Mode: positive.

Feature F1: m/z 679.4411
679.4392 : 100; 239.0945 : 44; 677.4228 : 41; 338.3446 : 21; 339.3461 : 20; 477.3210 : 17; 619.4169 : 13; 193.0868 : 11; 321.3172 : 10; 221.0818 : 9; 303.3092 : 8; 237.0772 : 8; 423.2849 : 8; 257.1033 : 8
Losses from the precursor: C2H4O2 to 619.4169. It comes off at 10.0 min.

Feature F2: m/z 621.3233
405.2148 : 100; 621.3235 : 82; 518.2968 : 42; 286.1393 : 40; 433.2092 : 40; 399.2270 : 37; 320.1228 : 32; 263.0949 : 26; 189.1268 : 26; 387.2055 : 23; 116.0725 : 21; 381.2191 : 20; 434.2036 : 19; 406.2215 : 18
Unassigned. It comes off at 3.7 min.

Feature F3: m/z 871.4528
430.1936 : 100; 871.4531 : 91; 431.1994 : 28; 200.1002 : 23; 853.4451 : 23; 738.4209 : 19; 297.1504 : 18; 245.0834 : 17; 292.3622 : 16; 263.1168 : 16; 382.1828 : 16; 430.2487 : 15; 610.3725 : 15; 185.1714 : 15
Losses from the precursor: H2O to 853.4451. It comes off at 3.2 min.

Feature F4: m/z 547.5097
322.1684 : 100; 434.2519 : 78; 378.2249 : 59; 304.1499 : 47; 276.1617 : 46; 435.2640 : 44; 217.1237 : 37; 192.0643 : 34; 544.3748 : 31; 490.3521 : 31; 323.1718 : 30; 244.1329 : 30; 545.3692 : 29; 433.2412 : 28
No annotation. It comes off at 9.1 min.

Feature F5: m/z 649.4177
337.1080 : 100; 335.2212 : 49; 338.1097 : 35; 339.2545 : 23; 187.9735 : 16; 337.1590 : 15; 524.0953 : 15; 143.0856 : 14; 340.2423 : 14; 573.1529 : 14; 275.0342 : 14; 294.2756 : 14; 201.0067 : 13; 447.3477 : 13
Fragments with one fitting formula: 143.0856 C11H11+. It comes off at 6.4 min.

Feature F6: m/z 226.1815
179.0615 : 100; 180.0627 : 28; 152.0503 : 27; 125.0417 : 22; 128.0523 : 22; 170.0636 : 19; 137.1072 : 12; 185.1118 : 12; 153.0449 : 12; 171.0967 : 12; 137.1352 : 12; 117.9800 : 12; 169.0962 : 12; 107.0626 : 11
Not annotated. It comes off at 4.9 min.

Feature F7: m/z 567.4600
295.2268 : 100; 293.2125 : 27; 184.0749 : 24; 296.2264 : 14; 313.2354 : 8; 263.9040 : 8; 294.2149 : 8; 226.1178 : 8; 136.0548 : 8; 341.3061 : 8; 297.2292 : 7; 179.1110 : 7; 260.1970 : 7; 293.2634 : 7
Unknown. It comes off at 6.8 min.

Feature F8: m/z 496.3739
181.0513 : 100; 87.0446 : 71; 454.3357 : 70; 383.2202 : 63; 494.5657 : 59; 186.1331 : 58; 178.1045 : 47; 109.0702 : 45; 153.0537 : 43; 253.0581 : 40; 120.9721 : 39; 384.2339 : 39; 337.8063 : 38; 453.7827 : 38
Tentative composition C30H51NNaO3+. This ion alone may not settle the call. It comes off at 10.4 min.

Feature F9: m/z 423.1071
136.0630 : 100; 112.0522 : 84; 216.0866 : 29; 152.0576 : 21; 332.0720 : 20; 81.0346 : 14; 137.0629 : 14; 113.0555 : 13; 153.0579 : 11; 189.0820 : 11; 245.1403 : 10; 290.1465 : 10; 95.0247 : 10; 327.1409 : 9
Fragments with one fitting formula: 81.0346 C5H5O+. It comes off at 2.7 min.

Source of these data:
Organism listed for the study: Homo sapiens
Mass spectrometer: maXis
Preparation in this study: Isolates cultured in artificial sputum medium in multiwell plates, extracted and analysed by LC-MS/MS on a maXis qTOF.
Study design: Cystic fibrosis bacterial and fungal isolates were grown in artificial sputum medium in plate format and profiled by LC-MS/MS. The design is a collection of isolates with blanks and mixed-culture controls, not a designed comparison.
Run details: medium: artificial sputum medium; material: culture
Dataset: CF Strains ASM Media
Keywords: Cystic Fibrosis, isolates, pathogen
